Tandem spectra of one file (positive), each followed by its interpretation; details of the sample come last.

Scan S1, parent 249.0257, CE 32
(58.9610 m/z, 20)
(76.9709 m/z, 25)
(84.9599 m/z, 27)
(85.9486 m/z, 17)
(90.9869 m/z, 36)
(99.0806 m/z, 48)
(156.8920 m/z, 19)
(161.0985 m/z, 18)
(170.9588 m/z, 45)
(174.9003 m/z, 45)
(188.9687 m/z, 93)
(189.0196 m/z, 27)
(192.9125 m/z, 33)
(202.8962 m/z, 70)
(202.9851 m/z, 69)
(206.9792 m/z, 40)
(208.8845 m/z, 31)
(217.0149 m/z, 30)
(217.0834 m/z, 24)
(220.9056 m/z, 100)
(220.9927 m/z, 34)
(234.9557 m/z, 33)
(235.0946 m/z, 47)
Likely inorganic or metal-containing ion. (p = 0.80) The spectrum may be mixed. Retention 10.1 min.

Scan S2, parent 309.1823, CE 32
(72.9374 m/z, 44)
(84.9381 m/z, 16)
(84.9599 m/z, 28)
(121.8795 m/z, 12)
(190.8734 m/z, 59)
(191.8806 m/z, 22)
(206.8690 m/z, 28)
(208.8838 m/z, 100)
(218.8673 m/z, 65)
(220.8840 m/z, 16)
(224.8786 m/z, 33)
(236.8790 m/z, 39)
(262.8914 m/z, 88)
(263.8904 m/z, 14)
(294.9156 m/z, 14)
Ion formula C19H26NaO2+; adduct and structure open. This ion alone may not settle the call. Much of the strong signal is not assigned to this ion. The spectrum may be mixed. Retention 10.1 min.

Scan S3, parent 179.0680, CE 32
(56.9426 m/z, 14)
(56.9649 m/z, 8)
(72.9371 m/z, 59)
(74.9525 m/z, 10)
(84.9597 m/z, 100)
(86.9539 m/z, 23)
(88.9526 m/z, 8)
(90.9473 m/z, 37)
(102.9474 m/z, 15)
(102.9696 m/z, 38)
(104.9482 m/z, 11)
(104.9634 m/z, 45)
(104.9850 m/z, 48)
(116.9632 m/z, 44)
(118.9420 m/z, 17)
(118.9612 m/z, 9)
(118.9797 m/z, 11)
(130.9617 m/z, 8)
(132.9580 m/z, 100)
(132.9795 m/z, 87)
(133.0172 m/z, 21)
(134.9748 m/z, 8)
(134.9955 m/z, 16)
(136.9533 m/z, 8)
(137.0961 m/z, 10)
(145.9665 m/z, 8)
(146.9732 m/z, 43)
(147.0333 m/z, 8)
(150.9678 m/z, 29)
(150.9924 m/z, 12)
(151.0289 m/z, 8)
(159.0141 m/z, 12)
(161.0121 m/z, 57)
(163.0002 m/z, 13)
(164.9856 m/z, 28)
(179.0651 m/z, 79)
Unassigned. The spectrum may be mixed. Retention 10.2 min.

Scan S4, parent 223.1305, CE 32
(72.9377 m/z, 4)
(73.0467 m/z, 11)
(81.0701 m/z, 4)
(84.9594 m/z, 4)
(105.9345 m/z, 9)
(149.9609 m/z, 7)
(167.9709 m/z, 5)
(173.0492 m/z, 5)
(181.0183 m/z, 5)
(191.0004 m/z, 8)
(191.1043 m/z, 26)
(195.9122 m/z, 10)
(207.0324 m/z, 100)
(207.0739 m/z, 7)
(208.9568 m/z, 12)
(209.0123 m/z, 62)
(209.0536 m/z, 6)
Likely siloxane background ion. (p = 0.95) The spectrum may be mixed. Retention 10.2 min.

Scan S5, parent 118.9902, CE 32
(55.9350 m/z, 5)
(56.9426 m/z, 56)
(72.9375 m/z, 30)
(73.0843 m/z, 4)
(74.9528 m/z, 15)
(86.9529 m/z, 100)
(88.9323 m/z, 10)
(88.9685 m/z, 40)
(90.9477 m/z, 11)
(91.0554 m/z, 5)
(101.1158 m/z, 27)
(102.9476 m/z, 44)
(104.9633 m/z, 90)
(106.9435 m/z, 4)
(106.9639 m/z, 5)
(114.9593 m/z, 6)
Likely inorganic or metal-containing ion. (p = 0.80) The spectrum may be mixed. Retention 10.2 min.

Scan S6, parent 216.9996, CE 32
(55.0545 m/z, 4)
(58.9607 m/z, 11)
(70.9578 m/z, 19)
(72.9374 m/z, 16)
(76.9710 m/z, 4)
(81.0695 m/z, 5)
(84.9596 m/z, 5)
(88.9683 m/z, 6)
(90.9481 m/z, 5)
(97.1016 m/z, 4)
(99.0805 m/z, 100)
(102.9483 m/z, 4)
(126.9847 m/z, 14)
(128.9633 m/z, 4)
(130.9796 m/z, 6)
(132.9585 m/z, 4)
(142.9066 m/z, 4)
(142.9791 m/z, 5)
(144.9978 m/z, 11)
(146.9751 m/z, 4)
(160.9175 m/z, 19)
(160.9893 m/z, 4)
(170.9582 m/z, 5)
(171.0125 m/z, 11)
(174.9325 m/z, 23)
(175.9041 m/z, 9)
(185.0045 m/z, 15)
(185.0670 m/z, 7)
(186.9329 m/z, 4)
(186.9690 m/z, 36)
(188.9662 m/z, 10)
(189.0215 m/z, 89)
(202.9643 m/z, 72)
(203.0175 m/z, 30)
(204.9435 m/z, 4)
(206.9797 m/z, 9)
Likely inorganic or metal-containing ion. (p = 0.80) The spectrum may be mixed. Retention 10.2 min.

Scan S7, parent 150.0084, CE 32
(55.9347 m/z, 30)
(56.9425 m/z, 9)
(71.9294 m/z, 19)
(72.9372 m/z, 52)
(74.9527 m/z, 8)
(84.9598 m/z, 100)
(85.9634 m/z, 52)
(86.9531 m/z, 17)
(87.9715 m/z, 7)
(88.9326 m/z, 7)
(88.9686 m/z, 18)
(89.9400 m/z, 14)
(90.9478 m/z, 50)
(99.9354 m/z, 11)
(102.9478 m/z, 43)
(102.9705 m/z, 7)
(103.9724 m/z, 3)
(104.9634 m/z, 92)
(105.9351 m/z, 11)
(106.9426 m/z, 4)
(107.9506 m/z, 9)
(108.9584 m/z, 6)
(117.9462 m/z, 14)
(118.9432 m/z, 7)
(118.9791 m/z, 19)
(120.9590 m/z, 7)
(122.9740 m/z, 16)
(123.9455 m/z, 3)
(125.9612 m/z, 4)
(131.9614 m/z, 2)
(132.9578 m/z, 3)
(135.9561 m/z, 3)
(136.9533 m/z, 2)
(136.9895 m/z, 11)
Likely inorganic or metal-containing ion. (p = 0.80) The spectrum may be mixed. Retention 10.2 min.

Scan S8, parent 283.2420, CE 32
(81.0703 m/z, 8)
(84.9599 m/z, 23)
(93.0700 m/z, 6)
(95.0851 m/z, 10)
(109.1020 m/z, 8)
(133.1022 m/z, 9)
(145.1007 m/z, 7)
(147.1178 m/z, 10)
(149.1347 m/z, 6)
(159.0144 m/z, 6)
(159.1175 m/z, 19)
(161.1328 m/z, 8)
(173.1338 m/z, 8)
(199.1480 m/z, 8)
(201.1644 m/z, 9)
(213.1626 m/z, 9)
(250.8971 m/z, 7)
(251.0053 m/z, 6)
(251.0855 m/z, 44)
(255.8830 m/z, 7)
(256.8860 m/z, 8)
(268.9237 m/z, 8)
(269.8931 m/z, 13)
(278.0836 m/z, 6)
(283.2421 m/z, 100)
Best ion formula, uncertain: C21H31+. This spectrum alone may not be enough to confirm it. The spectrum may be mixed. Retention 10.2 min.

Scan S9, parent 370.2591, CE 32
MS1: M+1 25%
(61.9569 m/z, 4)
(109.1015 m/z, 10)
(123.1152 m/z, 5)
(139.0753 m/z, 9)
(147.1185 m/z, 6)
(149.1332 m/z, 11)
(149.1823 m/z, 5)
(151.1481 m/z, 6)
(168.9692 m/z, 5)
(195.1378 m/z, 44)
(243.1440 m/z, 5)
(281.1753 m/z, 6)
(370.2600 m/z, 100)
C20H36NO5+; most likely C20H32O5 as [M+NH4]+. No structure assigned. (p = 0.87). Retention 10.2 min.
Fragment ions: 370.2600 C20H36NO5+ precursor | 281.1753 C16H25O4+ loss of C4H11NO | 195.1378 C12H19O2+ loss of C8H17NO3 | 151.1481 C11H19+ | 149.1332 C11H17+ | 139.0753 C8H11O2+ | 109.1015 C8H13+

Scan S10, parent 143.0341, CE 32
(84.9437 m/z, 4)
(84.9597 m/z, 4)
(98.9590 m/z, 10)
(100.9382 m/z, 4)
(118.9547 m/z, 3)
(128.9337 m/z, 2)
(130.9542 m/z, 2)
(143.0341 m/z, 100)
Likely inorganic or metal-containing ion. (p = 0.80) The spectrum may be mixed. Retention 10.2 min.

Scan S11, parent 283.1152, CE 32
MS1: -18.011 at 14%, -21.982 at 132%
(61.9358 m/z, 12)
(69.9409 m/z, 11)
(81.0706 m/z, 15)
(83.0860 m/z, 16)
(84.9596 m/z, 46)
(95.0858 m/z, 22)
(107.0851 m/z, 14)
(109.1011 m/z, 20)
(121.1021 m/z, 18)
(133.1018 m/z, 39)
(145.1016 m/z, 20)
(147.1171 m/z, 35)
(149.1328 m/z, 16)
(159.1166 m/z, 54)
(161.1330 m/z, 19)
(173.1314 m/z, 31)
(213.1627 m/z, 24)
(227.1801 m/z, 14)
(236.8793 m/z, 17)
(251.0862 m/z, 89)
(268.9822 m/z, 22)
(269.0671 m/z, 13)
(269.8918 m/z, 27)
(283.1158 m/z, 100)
By mass alone: 159.1166 C12H15+, 145.1016 C11H13+, 133.1018 C10H13+, 109.1011 C8H13+, 107.0851 C8H11+, 95.0858 C7H11+, 83.0860 C6H11+. Retention 10.2 min.

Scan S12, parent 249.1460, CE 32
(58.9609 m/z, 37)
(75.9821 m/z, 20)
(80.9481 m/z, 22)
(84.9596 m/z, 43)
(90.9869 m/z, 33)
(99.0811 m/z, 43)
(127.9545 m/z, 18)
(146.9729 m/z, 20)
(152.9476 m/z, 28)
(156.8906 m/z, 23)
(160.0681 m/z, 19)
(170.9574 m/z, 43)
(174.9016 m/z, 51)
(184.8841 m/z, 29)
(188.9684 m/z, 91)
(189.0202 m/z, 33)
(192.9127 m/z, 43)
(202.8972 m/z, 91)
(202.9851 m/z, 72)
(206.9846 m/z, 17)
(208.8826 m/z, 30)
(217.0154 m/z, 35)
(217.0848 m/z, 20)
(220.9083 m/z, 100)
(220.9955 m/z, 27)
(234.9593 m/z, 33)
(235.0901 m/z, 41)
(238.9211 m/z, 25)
Likely inorganic or metal-containing ion. (p = 0.80) The spectrum may be mixed. Retention 10.3 min.

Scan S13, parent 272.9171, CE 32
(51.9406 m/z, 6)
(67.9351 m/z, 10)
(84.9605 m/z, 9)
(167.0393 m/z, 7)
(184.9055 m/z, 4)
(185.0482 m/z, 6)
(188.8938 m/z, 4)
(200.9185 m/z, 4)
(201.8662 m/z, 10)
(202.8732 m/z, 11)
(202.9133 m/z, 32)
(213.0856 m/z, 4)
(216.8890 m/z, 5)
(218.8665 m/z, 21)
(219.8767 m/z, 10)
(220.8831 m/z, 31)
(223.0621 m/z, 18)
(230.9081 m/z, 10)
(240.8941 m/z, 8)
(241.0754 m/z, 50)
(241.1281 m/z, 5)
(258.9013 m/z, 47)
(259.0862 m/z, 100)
Likely inorganic or metal-containing ion. (p = 0.80) The spectrum may be mixed. Retention 10.3 min.

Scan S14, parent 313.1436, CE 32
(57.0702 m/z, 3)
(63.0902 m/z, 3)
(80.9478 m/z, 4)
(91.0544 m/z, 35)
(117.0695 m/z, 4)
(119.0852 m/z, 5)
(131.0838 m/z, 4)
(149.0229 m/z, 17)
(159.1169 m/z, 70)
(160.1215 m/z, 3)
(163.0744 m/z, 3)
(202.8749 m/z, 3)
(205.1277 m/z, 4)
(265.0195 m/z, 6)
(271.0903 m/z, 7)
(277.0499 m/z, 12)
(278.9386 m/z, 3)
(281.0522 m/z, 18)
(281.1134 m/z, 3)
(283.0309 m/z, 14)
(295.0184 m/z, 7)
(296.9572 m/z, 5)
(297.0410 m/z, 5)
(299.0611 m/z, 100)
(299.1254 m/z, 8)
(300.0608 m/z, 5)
By mass alone: 159.1169 C12H15+, 119.0852 C9H11+, 91.0544 C7H7+. The spectrum may be mixed. Retention 10.3 min.

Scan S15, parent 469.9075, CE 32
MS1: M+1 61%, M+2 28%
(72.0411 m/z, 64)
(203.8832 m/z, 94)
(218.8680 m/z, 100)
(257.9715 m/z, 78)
Likely inorganic or metal-containing ion. (p = 0.65). Retention 10.3 min.

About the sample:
Sample origin: Homo sapiens
Mass spectrometer: Thermo Q Exactive HF-X Orbitrap
Run details: material: NIST SRM 1950 blood plasma; run type: standard; chromatography: Reversed phase; Acquity UPLC HSS T3 C18 (100 x 2.1mm, 1.8um)
Dataset: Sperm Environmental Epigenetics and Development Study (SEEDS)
